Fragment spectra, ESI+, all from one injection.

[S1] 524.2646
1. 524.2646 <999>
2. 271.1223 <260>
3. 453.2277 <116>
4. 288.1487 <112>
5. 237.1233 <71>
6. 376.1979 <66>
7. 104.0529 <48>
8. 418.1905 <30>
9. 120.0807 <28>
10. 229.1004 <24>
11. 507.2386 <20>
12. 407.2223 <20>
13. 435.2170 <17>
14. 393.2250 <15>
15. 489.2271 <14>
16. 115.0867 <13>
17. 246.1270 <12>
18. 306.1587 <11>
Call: Tentatively Met-Arg-Phe-Ala acetate salt, CSCCC(N)C(=O)NC(CCCN=C(N)N)C(=O)NC(Cc1ccccc1)C(=O)NC(C)C(=O)O or a related isomer (C23H37N7O5S, [M+H]+). Confidence 0.52. It comes off at 13 s.
Possible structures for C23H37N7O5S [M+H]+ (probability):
Met-Arg-Phe-Ala acetate salt, CSCCC(N)C(=O)NC(CCCN=C(N)N)C(=O)NC(Cc1ccccc1)C(=O)NC(C)C(=O)O 24%
none of these 76%
Peak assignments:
524.2646 C23H38N7O5S+ (precursor)
507.2386 C23H35N6O5S+
489.2271 C23H33N6O4S+
453.2277 C20H33N6O4S+
435.2170 C20H31N6O3S+
418.1905 C20H28N5O3S+
407.2223 C19H31N6O2S+
393.2250 C18H29N6O4+
376.1979 C18H26N5O4+
306.1587 C11H24N5O3S+
237.1233 C12H17N2O3+
120.0807 C8H10N+
115.0867 C5H11N2O+
104.0529 C4H10NS+

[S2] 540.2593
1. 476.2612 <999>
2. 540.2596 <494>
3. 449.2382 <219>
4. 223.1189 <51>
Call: No annotation. It comes off at 16 s.

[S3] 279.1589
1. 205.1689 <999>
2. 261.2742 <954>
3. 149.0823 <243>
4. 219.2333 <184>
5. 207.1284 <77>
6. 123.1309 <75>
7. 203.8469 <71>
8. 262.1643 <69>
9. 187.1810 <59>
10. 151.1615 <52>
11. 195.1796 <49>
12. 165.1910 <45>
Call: Ion formula C16H23O4+; adduct and structure open. A better scan would help confirm this. Much of the strong signal is not assigned to this ion. It comes off at 34 s.

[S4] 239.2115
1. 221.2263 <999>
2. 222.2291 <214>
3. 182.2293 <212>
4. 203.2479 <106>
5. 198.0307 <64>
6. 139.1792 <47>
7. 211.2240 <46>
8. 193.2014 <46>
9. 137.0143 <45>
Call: Ion formula C14H27N2O+; adduct and structure open. A better scan would help confirm this. Much of the strong signal is not assigned to this ion. It comes off at 36 s.

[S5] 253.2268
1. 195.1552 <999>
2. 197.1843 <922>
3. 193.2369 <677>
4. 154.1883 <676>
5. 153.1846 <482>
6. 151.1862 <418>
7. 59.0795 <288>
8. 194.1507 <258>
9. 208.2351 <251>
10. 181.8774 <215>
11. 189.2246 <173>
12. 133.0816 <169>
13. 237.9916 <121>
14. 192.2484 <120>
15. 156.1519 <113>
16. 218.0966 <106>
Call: Ion formula C15H29N2O+; adduct and structure open. A better scan would help confirm this. Much of the strong signal is not assigned to this ion. It comes off at 45 s.

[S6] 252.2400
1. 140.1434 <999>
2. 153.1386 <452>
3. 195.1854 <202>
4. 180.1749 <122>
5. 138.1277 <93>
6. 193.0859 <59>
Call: C15H30N3+; most likely C15H29N3 as [M+H]+. No structure assigned. Confidence 0.76. It comes off at 45 s.
Peak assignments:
195.1854 C12H23N2+
180.1749 C12H22N+
153.1386 C9H17N2+
140.1434 C9H18N+
138.1277 C9H16N+

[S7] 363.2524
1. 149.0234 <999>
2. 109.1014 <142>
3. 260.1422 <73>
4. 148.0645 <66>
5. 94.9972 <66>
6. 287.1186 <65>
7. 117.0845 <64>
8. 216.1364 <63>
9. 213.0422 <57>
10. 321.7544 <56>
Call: Tentatively Diheptyl phthalate, CCCCCCCOC(=O)c1ccccc1C(=O)OCCCCCCC or a related isomer (C22H34O4, [M+H]+). Likely class: Benzene and substituted derivatives. Confidence 0.69. It comes off at 52 s.
Possible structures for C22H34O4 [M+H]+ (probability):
Diheptyl phthalate, CCCCCCCOC(=O)c1ccccc1C(=O)OCCCCCCC 35%
Diisoheptyl phthalate, CC(C)CCCCOC(=O)c1ccccc1C(=O)OCCCCC(C)C 5%
none of these 60%
Peak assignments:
149.0234 C8H5O3+
109.1014 C8H13+

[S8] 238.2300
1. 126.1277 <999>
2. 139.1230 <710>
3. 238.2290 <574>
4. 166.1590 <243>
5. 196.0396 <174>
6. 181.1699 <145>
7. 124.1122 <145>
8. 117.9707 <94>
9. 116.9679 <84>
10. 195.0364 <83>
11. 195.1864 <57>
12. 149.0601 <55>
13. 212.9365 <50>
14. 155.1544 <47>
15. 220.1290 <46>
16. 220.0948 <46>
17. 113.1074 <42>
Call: No annotation. It comes off at 62 s.

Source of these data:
Species: Homo sapiens
Instrument: LTQ Orbitrap Velos
Preparation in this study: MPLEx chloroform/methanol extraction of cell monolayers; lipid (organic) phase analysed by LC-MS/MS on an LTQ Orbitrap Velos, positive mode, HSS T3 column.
Sample: method: lipidomics LC-MS/MS positive mode, HSS T3 column, LTQ Orbitrap Velos; time: 12 h; treatment: icMERS-CoV infection; material: primary human airway epithelial cells
Title: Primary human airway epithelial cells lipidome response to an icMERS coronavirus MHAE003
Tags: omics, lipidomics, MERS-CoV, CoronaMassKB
